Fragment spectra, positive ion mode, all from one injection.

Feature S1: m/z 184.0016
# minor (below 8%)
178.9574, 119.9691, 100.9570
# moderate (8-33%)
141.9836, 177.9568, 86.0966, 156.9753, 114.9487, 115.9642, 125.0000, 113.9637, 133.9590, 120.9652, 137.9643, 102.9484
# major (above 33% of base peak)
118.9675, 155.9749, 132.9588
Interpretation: Likely inorganic or metal-containing ion. (p = 0.80). Retention 8.6 min.

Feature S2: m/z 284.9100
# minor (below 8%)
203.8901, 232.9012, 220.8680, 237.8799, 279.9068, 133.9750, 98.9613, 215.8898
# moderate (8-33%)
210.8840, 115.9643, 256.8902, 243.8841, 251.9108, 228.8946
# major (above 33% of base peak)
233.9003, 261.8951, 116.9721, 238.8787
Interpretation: Likely inorganic or metal-containing ion. (p = 0.80). Retention 8.8 min.

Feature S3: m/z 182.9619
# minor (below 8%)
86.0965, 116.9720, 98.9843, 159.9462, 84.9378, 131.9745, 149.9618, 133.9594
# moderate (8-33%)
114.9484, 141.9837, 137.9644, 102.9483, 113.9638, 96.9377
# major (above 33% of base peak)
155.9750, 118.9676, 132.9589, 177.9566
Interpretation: Likely inorganic or metal-containing ion. (p = 0.80). Retention 8.9 min.

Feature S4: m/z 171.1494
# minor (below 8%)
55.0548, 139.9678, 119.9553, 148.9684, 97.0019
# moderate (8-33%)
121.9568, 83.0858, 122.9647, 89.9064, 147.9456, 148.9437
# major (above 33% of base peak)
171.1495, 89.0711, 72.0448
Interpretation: Fragment formulas: 89.0711 C3H9N2O+, 83.0858 C6H11+, 72.0448 C3H6NO+. Likely formula C9H18N2O ([M+H]+, ion C9H19N2O+). (p = 0.85). Retention 8.6 min.
Ranked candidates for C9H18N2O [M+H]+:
3-Cyclohexyl-1,1-dimethylurea, CN(C)C(=O)NC1CCCCC1 (0.24)
other (0.76)

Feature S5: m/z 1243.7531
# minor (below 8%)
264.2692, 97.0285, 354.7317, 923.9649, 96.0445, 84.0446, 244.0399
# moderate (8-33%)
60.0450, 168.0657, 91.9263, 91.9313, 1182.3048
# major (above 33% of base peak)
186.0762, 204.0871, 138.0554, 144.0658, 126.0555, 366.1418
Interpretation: [M+H]+ of C60H110N2O24; a weak lead is iGb4Cer t18:0/16:1, CCCCCCC=CCCCCCCCC(=O)NC(COC1OC(CO)C(OC2OC(CO)C(O)C(OC3OC(CO)C(O)C(OC4OC(CO)C(O)C(O)C4NC(C)=O)C3O)C2O)C(O)C1O)C(O)C(O)CCCCCCCCCCCCCC or something close to it. Likely class: Sphingolipids. (p = 0.52). Retention 8.7 min.

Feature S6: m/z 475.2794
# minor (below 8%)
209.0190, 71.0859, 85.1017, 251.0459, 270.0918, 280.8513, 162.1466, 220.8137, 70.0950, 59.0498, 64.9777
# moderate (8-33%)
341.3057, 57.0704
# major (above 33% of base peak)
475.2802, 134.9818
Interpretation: Main product ions: 341.3057 C21H41O3+, 134.9818 CH5NaO4P+. [M+Na]+ of C22H45O7P; a weak lead is CCCCCCCCCCCCCCCCCC(=O)OCC(O)COP(=O)(O)OC or something close to it. (p = 0.57). Retention 8.8 min.
Ranked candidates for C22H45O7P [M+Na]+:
CCCCCCCCCCCCCCCCCC(=O)OCC(O)COP(=O)(O)OC (0.57)
CCCCCCCCCCCCCCCCCC(=O)OC(CO)COP(=O)(O)OC (in silico) (0.05)
other (0.38)

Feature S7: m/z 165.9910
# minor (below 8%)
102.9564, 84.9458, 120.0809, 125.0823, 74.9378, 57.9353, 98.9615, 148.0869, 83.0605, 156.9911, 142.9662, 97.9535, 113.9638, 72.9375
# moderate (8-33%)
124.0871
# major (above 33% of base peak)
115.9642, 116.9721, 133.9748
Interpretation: Likely inorganic or metal-containing ion. (p = 0.80). Retention 8.9 min.

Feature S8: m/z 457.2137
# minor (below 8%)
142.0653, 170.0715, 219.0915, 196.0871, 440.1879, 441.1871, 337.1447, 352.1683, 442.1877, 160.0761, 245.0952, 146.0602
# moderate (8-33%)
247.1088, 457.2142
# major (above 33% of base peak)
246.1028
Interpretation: Fragment formulas: 246.1028 C16H12N3+, 170.0715 C10H8N3+, 142.0653 C10H8N+. [M+H]+ of C29H24N6; best candidate, uncertain: Sudan Black B, CC1(C)Nc2cccc3c(N=Nc4ccc(N=Nc5ccccc5)c5ccccc45)ccc(c23)N1. (p = 0.68). Retention 8.9 min.
Ranked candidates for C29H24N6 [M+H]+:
Sudan Black B, CC1(C)Nc2cccc3c(N=Nc4ccc(N=Nc5ccccc5)c5ccccc45)ccc(c23)N1 (0.68)
CC1(C)Nc2cccc3ccc(N=Nc4ccc(N=Nc5ccccc5)c5ccccc45)c(c23)N1 (0.08)
other (0.24)

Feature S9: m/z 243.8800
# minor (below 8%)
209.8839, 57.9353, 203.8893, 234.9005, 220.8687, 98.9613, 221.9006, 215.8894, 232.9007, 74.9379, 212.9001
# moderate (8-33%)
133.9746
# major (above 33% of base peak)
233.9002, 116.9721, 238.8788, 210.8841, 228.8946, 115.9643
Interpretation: Likely inorganic or metal-containing ion. (p = 0.80). Retention 9.0 min.

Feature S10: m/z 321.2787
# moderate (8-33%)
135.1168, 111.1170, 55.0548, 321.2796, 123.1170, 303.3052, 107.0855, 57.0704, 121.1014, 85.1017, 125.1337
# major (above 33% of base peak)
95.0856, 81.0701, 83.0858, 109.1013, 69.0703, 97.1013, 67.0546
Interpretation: Fragment formulas: 109.1013 C8H13+, 97.1013 C7H13+, 95.0856 C7H11+, 83.0858 C6H11+, 81.0701 C6H9+, 69.0703 C5H9+. Tentatively the lipid FA 20:2;O methyl ester (C21H38O3, [M+H-H2O]+). (p = 0.83). Retention 9.0 min.

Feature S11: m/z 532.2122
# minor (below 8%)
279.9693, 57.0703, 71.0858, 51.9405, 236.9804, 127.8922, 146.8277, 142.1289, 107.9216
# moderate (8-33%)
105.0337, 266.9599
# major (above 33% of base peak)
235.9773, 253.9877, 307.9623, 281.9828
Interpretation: Fragments with one fitting formula: 71.0858 C5H11+, 57.0703 C4H9+. Retention 9.0 min.

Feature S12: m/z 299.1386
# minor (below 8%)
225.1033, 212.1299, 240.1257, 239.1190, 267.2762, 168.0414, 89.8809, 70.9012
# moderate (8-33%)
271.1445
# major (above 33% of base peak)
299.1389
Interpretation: Likely formula C17H18N2O3 ([M+H]+, ion C17H19N2O3+). A better scan would help confirm this. (p = 0.82). Retention 8.8 min.

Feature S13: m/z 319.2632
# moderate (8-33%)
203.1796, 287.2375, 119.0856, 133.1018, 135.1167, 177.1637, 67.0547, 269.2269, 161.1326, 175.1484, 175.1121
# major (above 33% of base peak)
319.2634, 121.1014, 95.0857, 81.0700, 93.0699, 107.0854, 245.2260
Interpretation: Fragments: 121.1014 C9H13+, 95.0857 C7H11+, 81.0700 C6H9+. Tentatively the lipid FA 20:3;O methyl ester (C21H36O3, [M+H-H2O]+). (p = 0.74). Retention 8.7 min.

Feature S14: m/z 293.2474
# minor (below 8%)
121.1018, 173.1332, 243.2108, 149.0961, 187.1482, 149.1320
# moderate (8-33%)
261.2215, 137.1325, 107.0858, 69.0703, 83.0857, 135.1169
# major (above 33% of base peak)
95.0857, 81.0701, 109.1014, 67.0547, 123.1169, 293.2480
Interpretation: Main product ions: 261.2215 C18H29O+, 123.1169 C9H15+, 109.1014 C8H13+, 95.0857 C7H11+, 81.0701 C6H9+, 67.0547 C5H7+. Tentatively the lipid FA 18:3 methyl ester (C19H32O2, [M+H]+). (p = 0.54). Retention 8.5 min.

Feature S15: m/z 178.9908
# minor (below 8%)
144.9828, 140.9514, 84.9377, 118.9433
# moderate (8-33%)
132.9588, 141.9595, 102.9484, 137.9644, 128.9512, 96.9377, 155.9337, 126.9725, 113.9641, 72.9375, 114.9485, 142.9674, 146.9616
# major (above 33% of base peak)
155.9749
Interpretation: Likely inorganic or metal-containing ion. (p = 0.80). Retention 8.8 min.

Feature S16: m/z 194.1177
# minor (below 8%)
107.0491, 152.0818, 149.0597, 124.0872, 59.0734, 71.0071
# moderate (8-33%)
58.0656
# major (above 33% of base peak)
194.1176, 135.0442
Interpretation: Assigned ions: 135.0442 C8H7O2+, 58.0656 C3H8N+. [M]+ of C11H16NO2; best candidate, uncertain: (4-carboxyphenyl)methyl-trimethylazanium, C[N+](C)(C)Cc1ccc(C(=O)O)cc1. (p = 0.58). Retention 8.5 min.
Ranked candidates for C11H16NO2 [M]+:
(4-carboxyphenyl)methyl-trimethylazanium, C[N+](C)(C)Cc1ccc(C(=O)O)cc1 (0.58)
(3-carboxyphenyl)methyl-trimethylazanium, C[N+](C)(C)Cc1cccc(C(=O)O)c1 (0.06)
other (0.36)

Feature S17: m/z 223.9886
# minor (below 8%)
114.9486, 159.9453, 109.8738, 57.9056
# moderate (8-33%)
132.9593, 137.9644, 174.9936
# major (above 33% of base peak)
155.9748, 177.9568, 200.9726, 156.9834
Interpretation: Likely inorganic or metal-containing ion. (p = 0.80). Retention 8.5 min.

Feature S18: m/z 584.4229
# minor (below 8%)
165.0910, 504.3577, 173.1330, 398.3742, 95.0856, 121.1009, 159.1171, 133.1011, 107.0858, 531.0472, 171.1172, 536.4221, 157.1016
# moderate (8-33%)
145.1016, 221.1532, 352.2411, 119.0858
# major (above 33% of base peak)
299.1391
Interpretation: Fragments with one fitting formula: 173.1330 C13H17+, 145.1016 C11H13+, 119.0858 C9H11+. Retention 8.8 min.

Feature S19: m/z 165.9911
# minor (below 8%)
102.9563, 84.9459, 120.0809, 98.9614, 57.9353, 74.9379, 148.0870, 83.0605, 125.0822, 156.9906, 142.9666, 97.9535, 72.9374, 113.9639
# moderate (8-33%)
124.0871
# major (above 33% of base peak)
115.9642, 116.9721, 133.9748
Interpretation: Likely inorganic or metal-containing ion. (p = 0.80). Retention 8.4 min.

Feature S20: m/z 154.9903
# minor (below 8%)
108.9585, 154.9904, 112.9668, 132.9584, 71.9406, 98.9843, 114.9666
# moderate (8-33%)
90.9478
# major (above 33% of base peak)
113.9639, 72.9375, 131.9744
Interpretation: Likely inorganic or metal-containing ion. (p = 0.80). Retention 8.9 min.

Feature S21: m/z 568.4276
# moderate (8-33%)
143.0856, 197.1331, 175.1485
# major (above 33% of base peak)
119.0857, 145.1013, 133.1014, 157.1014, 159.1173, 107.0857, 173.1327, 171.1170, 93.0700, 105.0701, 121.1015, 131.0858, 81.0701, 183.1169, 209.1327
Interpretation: Tentative formulas, best first: C36H59NO2P+ (score 0.15, explains 100%). Fragments with one fitting formula: 145.1013 C11H13+, 133.1014 C10H13+, 119.0857 C9H11+. Retention 8.9 min.

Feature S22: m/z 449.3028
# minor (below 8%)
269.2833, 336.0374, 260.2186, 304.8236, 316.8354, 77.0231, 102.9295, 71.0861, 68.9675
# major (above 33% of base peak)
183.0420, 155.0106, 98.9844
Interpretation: Tentative composition C23H46O6P+. A better scan would help confirm this. (p = 0.72). Retention 8.6 min.

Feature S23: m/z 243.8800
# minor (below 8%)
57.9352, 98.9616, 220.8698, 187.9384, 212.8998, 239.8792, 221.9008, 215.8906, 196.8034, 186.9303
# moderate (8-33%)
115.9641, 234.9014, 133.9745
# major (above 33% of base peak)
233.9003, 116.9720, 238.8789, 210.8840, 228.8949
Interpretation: Likely inorganic or metal-containing ion. (p = 0.80). Retention 8.4 min.

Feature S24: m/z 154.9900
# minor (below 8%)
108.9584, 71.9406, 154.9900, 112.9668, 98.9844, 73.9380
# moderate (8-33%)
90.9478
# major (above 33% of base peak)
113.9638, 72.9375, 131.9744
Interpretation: Likely inorganic or metal-containing ion. (p = 0.80). Retention 8.4 min.

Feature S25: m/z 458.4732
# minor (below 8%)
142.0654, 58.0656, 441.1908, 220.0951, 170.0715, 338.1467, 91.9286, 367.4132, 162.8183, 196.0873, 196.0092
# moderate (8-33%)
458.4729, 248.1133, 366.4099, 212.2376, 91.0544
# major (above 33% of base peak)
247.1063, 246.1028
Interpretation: Tentative composition C32H60N+. A better scan would help confirm this. Some main peaks are unassigned, so the spectrum may be mixed. Retention 8.9 min.

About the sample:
Species: Mus musculus
MS platform: Q Exactive
Preparation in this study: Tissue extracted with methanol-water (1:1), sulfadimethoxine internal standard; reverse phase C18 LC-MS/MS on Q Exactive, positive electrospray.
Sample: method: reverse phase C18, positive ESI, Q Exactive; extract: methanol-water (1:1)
Title: ABX 3D Mouse Plates 1-16
